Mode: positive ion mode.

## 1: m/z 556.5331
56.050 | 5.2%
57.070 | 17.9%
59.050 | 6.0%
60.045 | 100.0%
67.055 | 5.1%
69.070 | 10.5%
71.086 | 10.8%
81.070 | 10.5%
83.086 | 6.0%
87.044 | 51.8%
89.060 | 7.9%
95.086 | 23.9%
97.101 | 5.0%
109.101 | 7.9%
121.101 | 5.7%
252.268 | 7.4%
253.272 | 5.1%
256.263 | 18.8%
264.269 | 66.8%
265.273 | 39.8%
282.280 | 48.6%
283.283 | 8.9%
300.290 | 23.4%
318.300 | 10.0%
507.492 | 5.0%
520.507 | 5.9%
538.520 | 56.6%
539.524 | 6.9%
Tentatively the lipid Cer 34:0;O3 (C34H69NO4, [M+H]+). Estimated probability 0.69. Eluted at 396 s.
Assigned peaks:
56.050 C3H6N+
57.070 C4H9+
59.050 C3H7O+
60.045 C2H6NO+
67.055 C5H7+
69.070 C5H9+
71.086 C5H11+
81.070 C6H9+
83.086 C6H11+
87.044 C4H7O2+
95.086 C7H11+
97.101 C7H13+
109.101 C8H13+
121.101 C9H13+
252.268 C17H34N+
256.263 C16H34NO+
264.269 C18H34N+
282.280 C18H36NO+
300.290 C18H38NO2+
318.300 C18H40NO3+
520.507 C34H66NO2+ (2 H2O lost)
538.520 C34H68NO3+ (H2O lost)

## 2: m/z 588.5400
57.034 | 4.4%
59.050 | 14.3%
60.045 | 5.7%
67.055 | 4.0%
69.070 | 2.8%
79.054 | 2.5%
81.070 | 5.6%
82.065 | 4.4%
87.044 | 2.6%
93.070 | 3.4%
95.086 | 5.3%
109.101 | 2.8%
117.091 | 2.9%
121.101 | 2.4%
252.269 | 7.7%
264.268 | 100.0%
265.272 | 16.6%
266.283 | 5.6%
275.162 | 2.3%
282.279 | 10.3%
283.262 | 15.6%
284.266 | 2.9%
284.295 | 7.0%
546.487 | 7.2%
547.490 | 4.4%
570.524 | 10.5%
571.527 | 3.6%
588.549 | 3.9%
Small ions: 95.086 C7H11+, 81.070 C6H9+, 60.045 C2H6NO+, 59.050 C3H7O+. No confident formula. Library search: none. Eluted at 397 s.

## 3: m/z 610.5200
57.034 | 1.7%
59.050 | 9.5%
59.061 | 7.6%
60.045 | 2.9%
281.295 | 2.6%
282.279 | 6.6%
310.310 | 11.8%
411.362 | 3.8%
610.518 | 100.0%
Best ion formula, uncertain: C40H68NO3+. Estimated probability 0.51. Eluted at 399 s.
Assigned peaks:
57.034 C3H5O+
59.050 C3H7O+
60.045 C2H6NO+
282.279 C18H36NO+
310.310 C20H40NO+
411.362 C29H47O+ (C11H21NO2 lost)
610.518 C40H68NO3+ precursor

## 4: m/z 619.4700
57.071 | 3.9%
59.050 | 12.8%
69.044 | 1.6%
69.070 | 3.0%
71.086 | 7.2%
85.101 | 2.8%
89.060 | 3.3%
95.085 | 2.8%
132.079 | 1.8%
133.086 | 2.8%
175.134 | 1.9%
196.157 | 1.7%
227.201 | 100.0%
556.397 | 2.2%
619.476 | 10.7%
Small ions: 71.086 C5H11+, 59.050 C3H7O+. Tentative formulas, best first: C36H63N2O6+, score 0.23. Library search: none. Eluted at 401 s.

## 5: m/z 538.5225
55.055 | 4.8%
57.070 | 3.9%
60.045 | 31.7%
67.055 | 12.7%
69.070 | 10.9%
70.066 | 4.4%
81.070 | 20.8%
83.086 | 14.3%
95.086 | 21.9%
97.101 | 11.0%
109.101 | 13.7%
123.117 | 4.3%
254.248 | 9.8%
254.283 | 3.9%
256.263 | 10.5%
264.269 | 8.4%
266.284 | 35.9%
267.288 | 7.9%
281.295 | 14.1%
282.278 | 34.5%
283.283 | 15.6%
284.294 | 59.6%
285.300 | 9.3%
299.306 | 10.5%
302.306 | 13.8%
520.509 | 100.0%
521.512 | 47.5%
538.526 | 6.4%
Tentatively the lipid Cer 34:0;O3 (C34H69NO4, [M+H-H2O]+). This ion alone may not settle the call. Estimated probability 0.51. Eluted at 402 s.
Assigned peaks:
55.055 C4H7+
60.045 C2H6NO+
67.055 C5H7+
69.070 C5H9+
70.066 C4H8N+
81.070 C6H9+
83.086 C6H11+
95.086 C7H11+
97.101 C7H13+
109.101 C8H13+
123.117 C9H15+
254.248 C16H32NO+
256.263 C16H34NO+
264.269 C18H34N+
266.284 C18H36N+
282.278 C18H36NO+
284.294 C18H38NO+
302.306 C18H40NO2+
520.509 C34H66NO2+ (H2O lost)
538.526 C34H68NO3+ precursor

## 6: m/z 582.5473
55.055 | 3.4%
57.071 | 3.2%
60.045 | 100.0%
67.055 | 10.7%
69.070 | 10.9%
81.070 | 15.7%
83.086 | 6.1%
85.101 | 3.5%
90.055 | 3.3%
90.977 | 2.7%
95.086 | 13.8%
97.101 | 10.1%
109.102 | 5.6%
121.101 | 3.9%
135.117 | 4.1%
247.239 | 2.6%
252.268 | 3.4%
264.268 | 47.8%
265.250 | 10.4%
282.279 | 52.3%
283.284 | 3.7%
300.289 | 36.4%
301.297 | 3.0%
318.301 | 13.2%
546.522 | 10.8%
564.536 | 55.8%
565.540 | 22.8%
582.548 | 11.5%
Tentatively the lipid Cer 36:1;O3 (C36H71NO4, [M+H]+). Estimated probability 0.63. Eluted at 403 s.
Assigned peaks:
60.045 C2H6NO+
67.055 C5H7+
69.070 C5H9+
81.070 C6H9+
83.086 C6H11+
95.086 C7H11+
97.101 C7H13+
109.102 C8H13+
135.117 C10H15+
264.268 C18H34N+
282.279 C18H36NO+
300.289 C18H38NO2+
318.301 C18H40NO3+
546.522 C36H68NO2+ (2 H2O lost)
564.536 C36H70NO3+ (H2O lost)
582.548 C36H72NO4+ precursor

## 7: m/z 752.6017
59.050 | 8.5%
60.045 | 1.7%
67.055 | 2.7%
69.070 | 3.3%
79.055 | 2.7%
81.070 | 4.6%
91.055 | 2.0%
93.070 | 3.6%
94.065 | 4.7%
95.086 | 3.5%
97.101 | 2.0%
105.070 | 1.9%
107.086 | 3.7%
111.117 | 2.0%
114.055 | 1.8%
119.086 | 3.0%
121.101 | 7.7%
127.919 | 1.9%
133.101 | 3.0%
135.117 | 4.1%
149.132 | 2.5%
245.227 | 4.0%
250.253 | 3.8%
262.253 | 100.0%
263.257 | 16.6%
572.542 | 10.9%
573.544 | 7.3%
Tentatively the lipid HexCer 38:3;O2 (C44H81NO8, [M+H]+). Estimated probability 0.50. Eluted at 406 s.
Assigned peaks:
59.050 C3H7O+
81.070 C6H9+
94.065 C6H8N+
121.101 C9H13+
135.117 C10H15+
245.227 C18H29+
262.253 C18H32N+
572.542 C38H70NO2+ (C6H12O6 lost)
573.544 C35H73O5+ (C9H9NO3 lost)

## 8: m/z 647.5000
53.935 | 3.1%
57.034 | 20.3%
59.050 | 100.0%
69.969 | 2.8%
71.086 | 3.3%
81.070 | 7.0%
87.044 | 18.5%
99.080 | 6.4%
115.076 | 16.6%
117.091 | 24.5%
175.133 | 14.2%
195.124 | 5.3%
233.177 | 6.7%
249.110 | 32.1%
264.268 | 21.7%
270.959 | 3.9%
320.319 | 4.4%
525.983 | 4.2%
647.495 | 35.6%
Small ions: 87.044 C4H7O2+, 81.070 C6H9+, 59.050 C3H7O+, 57.034 C3H5O+. Tentative formulas, best first: C38H67N2O6+, score 0.32. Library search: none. Eluted at 408 s.

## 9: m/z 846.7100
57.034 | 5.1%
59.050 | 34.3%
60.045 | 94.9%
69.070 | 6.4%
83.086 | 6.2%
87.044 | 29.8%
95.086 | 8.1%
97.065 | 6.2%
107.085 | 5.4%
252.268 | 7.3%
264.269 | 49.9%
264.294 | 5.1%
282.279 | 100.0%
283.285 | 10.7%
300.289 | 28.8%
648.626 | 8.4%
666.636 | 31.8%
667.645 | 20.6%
Likely formula C48H95NO10 ([M+H]+, ion C48H96NO10+). This scan alone may not settle the call. Estimated probability 0.80. Eluted at 413 s.
Assigned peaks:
57.034 C3H5O+
59.050 C3H7O+
60.045 C2H6NO+
69.070 C5H9+
83.086 C6H11+
87.044 C4H7O2+
95.086 C7H11+
97.065 C6H9O+
107.085 C8H11+
252.268 C17H34N+
264.269 C18H34N+
282.279 C18H36NO+
300.289 C18H38NO2+
648.626 C42H82NO3+ (C6H14O7 lost)
666.636 C42H84NO4+ (C6H12O6 lost)

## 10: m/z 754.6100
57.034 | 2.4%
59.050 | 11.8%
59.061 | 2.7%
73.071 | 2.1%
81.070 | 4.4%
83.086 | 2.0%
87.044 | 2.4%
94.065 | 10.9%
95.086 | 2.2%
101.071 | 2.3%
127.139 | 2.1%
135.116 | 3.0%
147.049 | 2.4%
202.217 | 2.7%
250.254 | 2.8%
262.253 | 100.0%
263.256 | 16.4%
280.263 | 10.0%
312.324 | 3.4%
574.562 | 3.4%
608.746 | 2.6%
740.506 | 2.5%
Small ions: 94.065 C6H8N+, 59.050 C3H7O+. No confident formula. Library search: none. Eluted at 418 s.

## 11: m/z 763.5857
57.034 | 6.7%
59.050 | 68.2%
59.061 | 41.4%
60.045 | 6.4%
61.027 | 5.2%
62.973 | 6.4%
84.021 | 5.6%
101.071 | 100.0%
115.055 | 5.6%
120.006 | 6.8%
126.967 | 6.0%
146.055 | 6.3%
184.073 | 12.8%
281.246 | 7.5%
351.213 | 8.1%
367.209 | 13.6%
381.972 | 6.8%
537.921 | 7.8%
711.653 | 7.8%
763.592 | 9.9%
Small ions: 115.055 C9H7+, 101.071 C4H9N2O+, 60.045 C2H6NO+, 59.061 C2H7N2+, 59.050 C3H7O+, 57.034 C3H5O+. No confident formula. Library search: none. Eluted at 418 s.

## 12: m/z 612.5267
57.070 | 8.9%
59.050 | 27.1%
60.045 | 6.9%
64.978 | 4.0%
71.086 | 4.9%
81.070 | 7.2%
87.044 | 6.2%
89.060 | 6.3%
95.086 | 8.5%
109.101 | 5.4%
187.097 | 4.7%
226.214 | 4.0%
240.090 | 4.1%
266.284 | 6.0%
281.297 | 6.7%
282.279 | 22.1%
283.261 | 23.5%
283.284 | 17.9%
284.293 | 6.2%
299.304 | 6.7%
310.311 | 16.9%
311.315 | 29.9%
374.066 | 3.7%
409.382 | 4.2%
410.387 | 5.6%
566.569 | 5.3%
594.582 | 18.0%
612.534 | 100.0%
Small ions: 109.101 C8H13+, 95.086 C7H11+, 89.060 C4H9O2+, 87.044 C4H7O2+, 81.070 C6H9+, 71.086 C5H11+, 60.045 C2H6NO+, 59.050 C3H7O+, 57.070 C4H9+. No confident formula. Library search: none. Eluted at 426 s.

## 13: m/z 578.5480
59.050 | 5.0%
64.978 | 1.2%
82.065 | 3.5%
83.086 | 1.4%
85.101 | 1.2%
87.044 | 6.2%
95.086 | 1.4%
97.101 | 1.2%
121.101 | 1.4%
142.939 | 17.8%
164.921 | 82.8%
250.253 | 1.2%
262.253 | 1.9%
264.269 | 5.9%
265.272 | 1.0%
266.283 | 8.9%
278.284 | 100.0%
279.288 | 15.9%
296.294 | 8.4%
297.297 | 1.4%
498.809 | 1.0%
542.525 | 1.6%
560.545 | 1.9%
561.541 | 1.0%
Tentatively the lipid Cer 37:2;O2 (C37H71NO3, [M+H]+). Much of the strong signal is not assigned to this ion. Eluted at 438 s.

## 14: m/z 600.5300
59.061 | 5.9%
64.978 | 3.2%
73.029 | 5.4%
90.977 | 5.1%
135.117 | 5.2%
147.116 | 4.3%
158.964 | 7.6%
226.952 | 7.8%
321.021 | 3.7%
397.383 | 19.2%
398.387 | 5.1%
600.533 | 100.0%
Best ion formula, uncertain: C37H71NNaO3+. This ion alone may not settle the call. Eluted at 439 s.

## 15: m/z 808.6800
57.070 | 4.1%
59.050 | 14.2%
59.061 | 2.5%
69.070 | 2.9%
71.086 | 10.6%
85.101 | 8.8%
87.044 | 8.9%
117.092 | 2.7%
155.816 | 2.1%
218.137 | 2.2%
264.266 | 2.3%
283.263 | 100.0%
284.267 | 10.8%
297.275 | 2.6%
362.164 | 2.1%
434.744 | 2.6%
Small ions: 87.044 C4H7O2+, 85.101 C6H13+, 71.086 C5H11+, 59.050 C3H7O+. No confident formula. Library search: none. Eluted at 455 s.

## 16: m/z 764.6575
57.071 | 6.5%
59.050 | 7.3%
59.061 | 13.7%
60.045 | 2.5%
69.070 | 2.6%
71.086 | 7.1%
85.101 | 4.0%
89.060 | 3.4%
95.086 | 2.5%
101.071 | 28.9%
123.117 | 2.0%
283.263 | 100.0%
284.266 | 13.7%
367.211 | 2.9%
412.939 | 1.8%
Small ions: 101.071 C4H9N2O+, 71.086 C5H11+, 59.061 C2H7N2+, 59.050 C3H7O+, 57.071 C4H9+. No confident formula. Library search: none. Eluted at 459 s.

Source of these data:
Organism or sample type: Homo sapiens
Acquired on: Q Exactive
Extract: ethanol-water (9:1)
Method: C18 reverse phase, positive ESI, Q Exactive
Time: day 0
Material: feces
Tags: SEED, untargeted metabolomics, fecal
Repository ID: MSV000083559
